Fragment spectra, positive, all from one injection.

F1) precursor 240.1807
'59.0497': 24 [C3H7O+]
'73.0288': 13 [C3H5O2+]
'89.0598': 100 [C4H9O2+]
'90.0630': 7
'105.0336': 41
'106.0369': 4
'107.0704': 2
'133.0860': 37
'134.0894': 4
'149.0597': 5
'151.0965': 5 [C6H15O4+ loss of C4H11NO]
'163.0755': 38
'164.0786': 8
'177.1125': 4
'195.1228': 28 [C8H19O5+ loss of C2H7N]
Result: Tentative composition C10H26NO5+. Retention time: 111 s.
Candidates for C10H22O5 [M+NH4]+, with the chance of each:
  3,6,9,12-Tetraoxatetradecan-1-ol, CCOCCOCCOCCOCCO: 0.26
  Tetraglyme, COCCOCCOCCOCCOC: 0.05
  other: 0.69

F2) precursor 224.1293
'58.0656': 16 [C3H8N+]
'60.0813': 9 [C3H10N+]
'72.9374': 2
'73.0288': 28 [C3H5O2+]
'79.0545': 7 [C6H7+]
'89.0598': 15
'93.0700': 26 [C7H9+]
'95.0856': 2 [C7H11+]
'113.9639': 33
'119.0493': 4 [C8H7O+]
'121.0650': 18 [C8H9O+]
'123.0801': 2 [C8H11O+]
'125.0711': 2
'131.9742': 11
'133.0860': 5
'141.9587': 29
'149.0235': 2
'155.9752': 11
'156.9827': 2
'159.9694': 28
'164.1075': 2 [C10H14NO+ loss of C2H4O2]
'165.0549': 39 [C9H9O3+ loss of C3H9N]
'176.9810': 4
'177.9568': 6
'195.1230': 2
'199.9963': 5
'200.9723': 9
'224.1286': 100 [precursor]
Result: Tentative composition C12H18NO3+. Retention time: 110 s.

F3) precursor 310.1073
'73.0287': 2 [C3H5O2+]
'89.0599': 3
'120.0443': 1
'123.0790': 1
'124.0873': 4
'133.0862': 1
'136.0398': 1
'148.0506': 1
'186.0016': 2
'206.0392': 4
'210.0550': 2 [C13H8NO2+]
'210.0914': 1
'238.0864': 37 [C15H12NO2+ loss of C3H4O2]
'239.0897': 6
'241.1089': 2
'282.0759': 22 [C16H12NO4+ loss of C2H4]
'283.0791': 4
'310.1072': 100 [precursor]
Result: Tentative composition C18H16NO4+. Retention time: 112 s.

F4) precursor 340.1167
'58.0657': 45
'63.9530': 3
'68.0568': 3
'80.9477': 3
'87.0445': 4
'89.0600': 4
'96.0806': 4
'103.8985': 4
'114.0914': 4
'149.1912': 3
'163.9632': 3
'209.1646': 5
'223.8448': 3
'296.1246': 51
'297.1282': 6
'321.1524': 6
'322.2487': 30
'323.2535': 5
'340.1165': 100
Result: Fragments with one fitting formula: 96.0806 C6H10N+, 89.0600 C4H9O2+, 87.0445 C4H7O2+, 58.0657 C3H8N+. Retention time: 111 s.

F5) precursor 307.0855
'65.0390': 3 [C5H5+]
'93.0336': 4 [C6H5O+]
'95.0605': 1
'96.0683': 1
'108.0446': 2 [C6H6NO+]
'120.0445': 7 [C7H6NO+ (piece *c1ccc(NC=O)cc1)]
'122.0602': 1
'122.0713': 3 [C6H8N3+ (piece *Nc1nc(C)cc(C)n1)]
'123.0792': 10 [C6H9N3+•]
'124.0871': 31 [C6H10N3+ (piece *Nc1nc(C)cc(C)n1)]
'125.0713': 1
'125.0908': 2
'136.0394': 10 [C7H6NO2+]
'138.0550': 3 [C7H8NO2+]
'148.0506': 9 [C7H6N3O+]
'149.0546': 1
'184.0064': 22 [C7H6NO3S+ (piece *S(=O)(=O)c1ccc(NC=O)cc1)]
'185.0096': 2
'186.0332': 1
'192.1015': 1
'204.0440': 36 [C6H10N3O3S+]
'205.0471': 2
'213.1131': 1
'241.1085': 13 [C13H13N4O+ loss of H2O2S]
'242.1120': 2
'276.1225': 1
'307.0854': 100 [precursor]
Result: [M+H]+ of C13H14N4O3S, probably Cc1cc(C)nc(NS(=O)(=O)c2ccc(NC=O)cc2)n1. Class: Benzene and substituted derivatives. Retention time: 112 s.
Candidates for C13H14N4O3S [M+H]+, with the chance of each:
  Cc1cc(C)nc(NS(=O)(=O)c2ccc(NC=O)cc2)n1: 0.73
  other: 0.27

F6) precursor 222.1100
'57.0339': 1
'58.0657': 47 [C3H8N+]
'59.0735': 5
'60.0812': 2
'73.0288': 41 [C3H5O2+]
'89.0599': 21
'90.9768': 26
'91.0542': 13 [C7H7+]
'95.0855': 1
'105.0339': 2
'118.0409': 2
'119.0493': 49 [C8H7O+]
'119.0854': 2 [C9H11+]
'120.0524': 2
'133.0642': 2
'133.0862': 7
'135.0444': 11 [C8H7O2+ loss of C4H9NO]
'139.9635': 2
'149.0232': 6 [C8H5O3+ loss of C4H11N]
'163.0391': 17 [C9H7O3+ loss of C3H9N]
'163.0753': 6 [C10H11O2+ loss of C2H5NO]
'174.9851': 5
'176.9804': 9
'178.1230': 47 [C11H16NO+ loss of CO2]
'179.1265': 7
'195.1237': 5
'199.9967': 12
'222.1129': 100 [precursor]
Result: C12H16NO3+; most likely C12H15NO3 as [M+H]+. No structure assigned. Retention time: 110 s.

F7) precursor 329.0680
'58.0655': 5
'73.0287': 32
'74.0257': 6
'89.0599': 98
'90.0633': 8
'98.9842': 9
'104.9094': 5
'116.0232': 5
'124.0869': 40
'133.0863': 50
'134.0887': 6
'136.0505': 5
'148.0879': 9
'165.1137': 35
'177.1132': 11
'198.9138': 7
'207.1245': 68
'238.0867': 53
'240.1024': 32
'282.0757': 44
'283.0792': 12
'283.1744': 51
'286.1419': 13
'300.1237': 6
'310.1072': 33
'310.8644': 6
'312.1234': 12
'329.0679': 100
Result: Composition C13H14N4NaO3S+; not identified further. Another ion of the same compound would help confirm this. Retention time: 112 s.

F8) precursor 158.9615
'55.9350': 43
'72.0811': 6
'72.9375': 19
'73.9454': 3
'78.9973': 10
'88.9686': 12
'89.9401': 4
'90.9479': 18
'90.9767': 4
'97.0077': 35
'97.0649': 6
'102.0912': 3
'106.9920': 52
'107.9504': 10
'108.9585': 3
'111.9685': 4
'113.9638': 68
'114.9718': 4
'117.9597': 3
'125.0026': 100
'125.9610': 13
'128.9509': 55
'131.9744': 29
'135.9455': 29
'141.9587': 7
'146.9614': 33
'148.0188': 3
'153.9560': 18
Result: Reads as inorganic or metal-containing ion. Retention time: 111 s.

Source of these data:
Organism or sample type: Homo sapiens
MS platform: Q Exactive
Method: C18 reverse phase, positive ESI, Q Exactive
Run type: standard
Extract: ethanol-water (9:1)
